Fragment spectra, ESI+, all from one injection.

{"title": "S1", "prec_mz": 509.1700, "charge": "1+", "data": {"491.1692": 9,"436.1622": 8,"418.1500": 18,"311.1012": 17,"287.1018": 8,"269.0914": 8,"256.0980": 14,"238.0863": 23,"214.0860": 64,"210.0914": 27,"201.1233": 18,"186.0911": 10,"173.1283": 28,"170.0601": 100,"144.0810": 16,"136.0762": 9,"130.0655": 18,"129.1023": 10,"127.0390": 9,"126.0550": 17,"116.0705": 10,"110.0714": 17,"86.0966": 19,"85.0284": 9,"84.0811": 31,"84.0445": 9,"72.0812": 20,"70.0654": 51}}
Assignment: Small ions: 84.0811 C5H10N+, 72.0812 C4H10N+, 70.0654 C4H8N+. Commonly read as 84.0811 (lysine or pipecolate immonium), 70.0654 (proline immonium), though other structures fit. Retention time: 1.6 min.

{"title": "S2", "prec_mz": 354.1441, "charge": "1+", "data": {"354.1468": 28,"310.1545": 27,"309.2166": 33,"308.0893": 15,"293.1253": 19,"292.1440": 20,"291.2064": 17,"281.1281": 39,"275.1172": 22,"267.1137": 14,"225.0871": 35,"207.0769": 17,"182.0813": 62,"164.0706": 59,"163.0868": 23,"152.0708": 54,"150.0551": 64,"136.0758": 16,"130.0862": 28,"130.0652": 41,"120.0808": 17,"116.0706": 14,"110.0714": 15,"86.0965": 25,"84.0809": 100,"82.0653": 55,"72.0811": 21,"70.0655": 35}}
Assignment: Precursor loses CO2 to 310.1545. Tentatively Cc1ncc(CO)c(C2NC(C(=O)O)Cc3c2[nH]c2ccccc32)c1O (C19H19N3O4, [M+H]+). Confidence 0.52. Retention time: 2.2 min.
Candidates for C19H19N3O4 [M+H]+, with the chance of each: Cc1ncc(CO)c(C2NC(C(=O)O)Cc3c2[nH]c2ccccc32)c1O, p=52%; none of these, p=48%

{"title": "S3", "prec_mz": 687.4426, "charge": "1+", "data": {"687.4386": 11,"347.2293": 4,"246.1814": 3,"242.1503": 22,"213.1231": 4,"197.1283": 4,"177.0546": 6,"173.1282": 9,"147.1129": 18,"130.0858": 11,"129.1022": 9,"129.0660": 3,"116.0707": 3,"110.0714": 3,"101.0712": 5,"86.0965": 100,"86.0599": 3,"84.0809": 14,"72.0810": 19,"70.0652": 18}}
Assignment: Ion formula probably C31H59N8O9+. Confidence 0.66. Retention time: 2.0 min.

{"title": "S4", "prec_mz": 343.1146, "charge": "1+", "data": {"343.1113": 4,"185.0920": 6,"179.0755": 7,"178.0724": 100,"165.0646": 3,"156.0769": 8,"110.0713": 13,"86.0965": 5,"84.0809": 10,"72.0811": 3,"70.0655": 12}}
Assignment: Small ions: 86.0965 C5H12N+, 84.0809 C5H10N+, 70.0655 C4H8N+. Retention time: 1.7 min.

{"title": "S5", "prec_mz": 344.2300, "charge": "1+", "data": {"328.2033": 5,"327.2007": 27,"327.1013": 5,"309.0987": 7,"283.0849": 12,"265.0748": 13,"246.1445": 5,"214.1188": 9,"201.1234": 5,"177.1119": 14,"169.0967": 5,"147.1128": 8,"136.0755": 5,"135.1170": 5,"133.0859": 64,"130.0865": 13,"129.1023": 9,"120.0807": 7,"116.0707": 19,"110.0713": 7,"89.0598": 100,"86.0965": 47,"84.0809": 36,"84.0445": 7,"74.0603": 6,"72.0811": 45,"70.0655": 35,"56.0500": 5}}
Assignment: Ion formula probably C14H34NO8+. Confidence 0.57. Retention time: 2.0 min.

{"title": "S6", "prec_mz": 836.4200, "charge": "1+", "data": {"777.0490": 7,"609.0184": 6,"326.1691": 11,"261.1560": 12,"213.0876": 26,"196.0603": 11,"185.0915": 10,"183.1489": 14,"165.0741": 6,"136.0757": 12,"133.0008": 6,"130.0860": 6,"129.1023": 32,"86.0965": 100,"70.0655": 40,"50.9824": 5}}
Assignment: C37H58N9O13+; most likely C37H57N9O13 as [M+H]+. No structure assigned. Class: Polypeptides. Confidence 0.89. Retention time: 1.7 min.
Candidates for C37H57N9O13 [M+H]+, with the chance of each: CCC(C)C(NC(=O)C1CCCN1C(=O)C(N)CC(=O)O)C(=O)NC(Cc1ccc(O)cc1)C(=O)NC(CO)C(=O)NC(CC(N)=O)C(=O)NC(CCCCN)C(=O)O (in silico), p=10%; none of these, p=90%

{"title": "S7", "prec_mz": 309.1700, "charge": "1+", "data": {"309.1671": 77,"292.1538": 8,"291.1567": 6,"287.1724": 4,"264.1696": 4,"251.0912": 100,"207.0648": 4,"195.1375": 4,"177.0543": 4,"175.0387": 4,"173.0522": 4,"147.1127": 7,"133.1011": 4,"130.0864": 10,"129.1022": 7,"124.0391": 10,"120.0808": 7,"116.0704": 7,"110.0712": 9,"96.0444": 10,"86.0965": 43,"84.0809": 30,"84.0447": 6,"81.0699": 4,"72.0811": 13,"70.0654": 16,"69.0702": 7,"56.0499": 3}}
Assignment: Small ions: 86.0965 C5H12N+, 84.0809 C5H10N+, 70.0654 C4H8N+. Commonly read as 86.0965 (leucine or isoleucine immonium), 84.0809 (lysine or pipecolate immonium), 70.0654 (proline immonium), though other structures fit. Retention time: 2.1 min.

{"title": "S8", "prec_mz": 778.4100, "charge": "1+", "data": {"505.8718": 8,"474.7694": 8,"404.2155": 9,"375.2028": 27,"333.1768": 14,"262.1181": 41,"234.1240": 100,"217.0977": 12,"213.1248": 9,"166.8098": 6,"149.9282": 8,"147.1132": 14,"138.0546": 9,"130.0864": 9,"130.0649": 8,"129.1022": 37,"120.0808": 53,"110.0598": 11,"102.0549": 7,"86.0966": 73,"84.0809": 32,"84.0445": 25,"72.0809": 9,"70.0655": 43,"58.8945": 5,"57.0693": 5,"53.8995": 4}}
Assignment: C35H56N9O11+; most likely C35H55N9O11 as [M+H]+. No structure assigned. Confidence 0.73. Retention time: 2.1 min.

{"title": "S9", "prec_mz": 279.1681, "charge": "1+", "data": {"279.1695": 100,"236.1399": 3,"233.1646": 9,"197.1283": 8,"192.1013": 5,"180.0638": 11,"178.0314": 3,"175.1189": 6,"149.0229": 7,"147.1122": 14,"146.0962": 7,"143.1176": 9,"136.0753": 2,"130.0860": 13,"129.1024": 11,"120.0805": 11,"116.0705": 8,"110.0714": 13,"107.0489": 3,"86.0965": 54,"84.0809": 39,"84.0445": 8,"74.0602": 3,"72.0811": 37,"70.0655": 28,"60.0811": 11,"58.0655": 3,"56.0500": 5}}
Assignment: Ion formula probably C15H23N2O3+. Confidence 0.70. Retention time: 1.9 min.

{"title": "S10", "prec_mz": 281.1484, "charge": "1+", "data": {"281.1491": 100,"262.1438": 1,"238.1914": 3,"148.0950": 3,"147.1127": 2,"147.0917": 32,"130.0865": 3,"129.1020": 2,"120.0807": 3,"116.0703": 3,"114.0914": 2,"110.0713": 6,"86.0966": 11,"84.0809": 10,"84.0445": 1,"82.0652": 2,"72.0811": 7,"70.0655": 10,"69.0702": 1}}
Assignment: Ion formula probably C14H21N2O4+. Confidence 0.82. Retention time: 1.7 min.

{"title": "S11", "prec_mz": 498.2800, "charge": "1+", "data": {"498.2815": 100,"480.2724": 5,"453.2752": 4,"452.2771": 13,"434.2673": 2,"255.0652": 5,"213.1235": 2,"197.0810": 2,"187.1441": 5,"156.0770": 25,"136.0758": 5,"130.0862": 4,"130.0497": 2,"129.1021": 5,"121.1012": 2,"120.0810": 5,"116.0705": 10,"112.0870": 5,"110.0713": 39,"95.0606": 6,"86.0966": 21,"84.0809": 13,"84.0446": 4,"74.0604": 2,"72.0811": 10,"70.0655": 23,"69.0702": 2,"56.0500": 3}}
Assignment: Precursor loses H2O to 480.2724, CH2O2 to 452.2771. Small ions: 86.0966 C5H12N+, 84.0809 C5H10N+, 70.0655 C4H8N+. Commonly read as 86.0966 (leucine or isoleucine immonium), 84.0809 (lysine or pipecolate immonium), 70.0655 (proline immonium), though other structures fit. Ranked ion formulas (unconfirmed): C24H40N3O8+ (score 0.54, explains 100%). If right, neutral C24H39N3O8, [M+H]+. Retention time: 2.2 min.

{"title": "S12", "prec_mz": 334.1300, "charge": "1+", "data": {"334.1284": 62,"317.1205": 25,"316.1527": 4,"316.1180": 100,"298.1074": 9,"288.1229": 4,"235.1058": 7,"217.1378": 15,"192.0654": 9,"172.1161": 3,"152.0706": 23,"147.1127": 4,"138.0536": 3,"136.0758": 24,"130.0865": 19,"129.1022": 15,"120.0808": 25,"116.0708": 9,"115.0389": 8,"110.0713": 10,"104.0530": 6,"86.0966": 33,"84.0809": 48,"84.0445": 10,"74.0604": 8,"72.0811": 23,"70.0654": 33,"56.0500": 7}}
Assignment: Small ions: 86.0966 C5H12N+, 84.0809 C5H10N+, 70.0654 C4H8N+. Commonly read as 86.0966 (leucine or isoleucine immonium), 84.0809 (lysine or pipecolate immonium), 70.0654 (proline immonium), though other structures fit. Ranked ion formulas (unconfirmed): C17H20NO6+ (score 0.66, explains 82%). If right, neutral C17H19NO6, [M+H]+. Retention time: 1.7 min.

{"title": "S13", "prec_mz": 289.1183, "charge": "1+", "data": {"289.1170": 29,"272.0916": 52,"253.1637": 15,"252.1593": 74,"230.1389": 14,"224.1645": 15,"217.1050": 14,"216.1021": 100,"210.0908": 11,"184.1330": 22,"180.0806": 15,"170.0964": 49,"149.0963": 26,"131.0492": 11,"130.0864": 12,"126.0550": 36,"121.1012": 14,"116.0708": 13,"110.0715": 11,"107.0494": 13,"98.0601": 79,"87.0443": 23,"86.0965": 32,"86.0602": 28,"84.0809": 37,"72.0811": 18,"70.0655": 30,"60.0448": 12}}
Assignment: Precursor loses NH3 to 272.0916. Ion formula probably C15H17N2O4+. Confidence 0.70. Retention time: 2.1 min.

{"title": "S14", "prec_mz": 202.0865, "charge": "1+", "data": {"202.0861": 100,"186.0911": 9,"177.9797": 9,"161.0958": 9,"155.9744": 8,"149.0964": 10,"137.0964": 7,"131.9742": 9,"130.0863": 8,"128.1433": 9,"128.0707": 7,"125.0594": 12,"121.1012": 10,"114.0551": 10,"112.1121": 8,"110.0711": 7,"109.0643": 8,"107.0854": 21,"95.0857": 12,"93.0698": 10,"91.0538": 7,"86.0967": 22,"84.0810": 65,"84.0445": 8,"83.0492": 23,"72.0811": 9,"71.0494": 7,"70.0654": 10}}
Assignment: Small ions: 107.0854 C8H11+, 93.0698 C7H9+, 70.0654 C4H8N+. Commonly read as 70.0654 (proline immonium), though other structures fit. Ranked ion formulas (unconfirmed): C12H12NO2+ (score 0.67, explains 70%). Retention time: 1.6 min.

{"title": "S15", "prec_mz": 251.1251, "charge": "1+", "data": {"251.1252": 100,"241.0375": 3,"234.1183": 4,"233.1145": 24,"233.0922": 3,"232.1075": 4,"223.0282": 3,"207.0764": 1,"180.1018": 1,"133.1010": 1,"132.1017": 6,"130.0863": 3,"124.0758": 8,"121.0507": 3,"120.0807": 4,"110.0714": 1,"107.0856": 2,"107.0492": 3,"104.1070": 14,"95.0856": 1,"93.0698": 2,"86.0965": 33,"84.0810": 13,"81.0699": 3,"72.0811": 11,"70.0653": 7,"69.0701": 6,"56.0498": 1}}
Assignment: Precursor loses H2O to 233.1145. Small ions: 104.1070 C5H14NO+, 86.0965 C5H12N+, 84.0810 C5H10N+. Commonly read as 104.1070 (choline), 86.0965 (leucine or isoleucine immonium), 84.0810 (lysine or pipecolate immonium), though other structures fit. Retention time: 2.2 min.

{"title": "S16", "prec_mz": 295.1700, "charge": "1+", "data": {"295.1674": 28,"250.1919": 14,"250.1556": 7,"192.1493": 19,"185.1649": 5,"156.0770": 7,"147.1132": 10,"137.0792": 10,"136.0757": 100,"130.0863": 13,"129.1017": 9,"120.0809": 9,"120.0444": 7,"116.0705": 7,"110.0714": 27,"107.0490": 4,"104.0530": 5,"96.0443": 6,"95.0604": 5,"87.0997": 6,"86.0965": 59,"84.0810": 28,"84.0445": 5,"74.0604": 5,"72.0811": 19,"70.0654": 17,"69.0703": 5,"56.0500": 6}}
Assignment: Small ions: 86.0965 C5H12N+, 84.0810 C5H10N+, 72.0811 C4H10N+. Commonly read as 86.0965 (leucine or isoleucine immonium), 84.0810 (lysine or pipecolate immonium), though other structures fit. Retention time: 1.9 min.

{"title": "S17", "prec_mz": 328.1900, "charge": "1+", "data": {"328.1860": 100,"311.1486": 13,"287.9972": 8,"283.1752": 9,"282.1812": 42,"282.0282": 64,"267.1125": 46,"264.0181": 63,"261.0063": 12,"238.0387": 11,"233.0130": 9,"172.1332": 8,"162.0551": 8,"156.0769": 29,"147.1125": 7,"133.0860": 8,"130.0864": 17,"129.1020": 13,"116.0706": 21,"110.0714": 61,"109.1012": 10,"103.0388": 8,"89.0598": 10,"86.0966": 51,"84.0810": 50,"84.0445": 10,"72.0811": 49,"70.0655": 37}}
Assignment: Small ions: 86.0966 C5H12N+, 84.0810 C5H10N+, 72.0811 C4H10N+. Commonly read as 86.0966 (leucine or isoleucine immonium), 84.0810 (lysine or pipecolate immonium), though other structures fit. Retention time: 1.8 min.

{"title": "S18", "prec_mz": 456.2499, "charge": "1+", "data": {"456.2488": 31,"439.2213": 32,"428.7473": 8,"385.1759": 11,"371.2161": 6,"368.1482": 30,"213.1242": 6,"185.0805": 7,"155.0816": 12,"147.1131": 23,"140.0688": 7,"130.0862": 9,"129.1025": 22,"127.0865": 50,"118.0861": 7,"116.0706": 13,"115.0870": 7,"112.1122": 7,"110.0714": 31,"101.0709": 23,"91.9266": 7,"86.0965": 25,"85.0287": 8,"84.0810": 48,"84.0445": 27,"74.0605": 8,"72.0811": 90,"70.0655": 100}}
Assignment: Small ions: 84.0810 C5H10N+, 72.0811 C4H10N+, 70.0655 C4H8N+. Commonly read as 84.0810 (lysine or pipecolate immonium), 70.0655 (proline immonium), though other structures fit. Ranked ion formulas (unconfirmed): C25H34N3O5+ (score 0.59, explains 97%). Retention time: 1.6 min.

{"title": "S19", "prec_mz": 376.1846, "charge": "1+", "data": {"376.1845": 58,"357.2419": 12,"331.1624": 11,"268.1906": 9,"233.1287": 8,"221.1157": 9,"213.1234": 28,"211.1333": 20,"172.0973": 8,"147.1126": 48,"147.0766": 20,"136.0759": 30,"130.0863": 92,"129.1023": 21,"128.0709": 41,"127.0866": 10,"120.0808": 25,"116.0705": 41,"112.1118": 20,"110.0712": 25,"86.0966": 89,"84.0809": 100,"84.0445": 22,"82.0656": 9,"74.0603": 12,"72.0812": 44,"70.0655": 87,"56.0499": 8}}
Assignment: Precursor loses CH3NO to 331.1624. Small ions: 86.0966 C5H12N+, 84.0809 C5H10N+, 70.0655 C4H8N+. Commonly read as 86.0966 (leucine or isoleucine immonium), 84.0809 (lysine or pipecolate immonium), 70.0655 (proline immonium), though other structures fit. Retention time: 1.6 min.

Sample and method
Source: Mus musculus
Instrument: Q Exactive
Preparation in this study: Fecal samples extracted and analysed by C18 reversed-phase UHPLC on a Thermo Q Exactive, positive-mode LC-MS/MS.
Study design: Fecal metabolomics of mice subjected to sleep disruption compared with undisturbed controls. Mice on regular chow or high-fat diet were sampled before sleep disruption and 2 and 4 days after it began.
Run details: latitude and longitude as deposited: 42.06 N, 87.67 W; medium: regular chow diet; strain: C57BL/6N; time: before sleep disruption; method: C18 RP UHPLC, Q Exactive, positive mode; treatment: sleep disruption; material: feces
Project: ONR MouseStudy
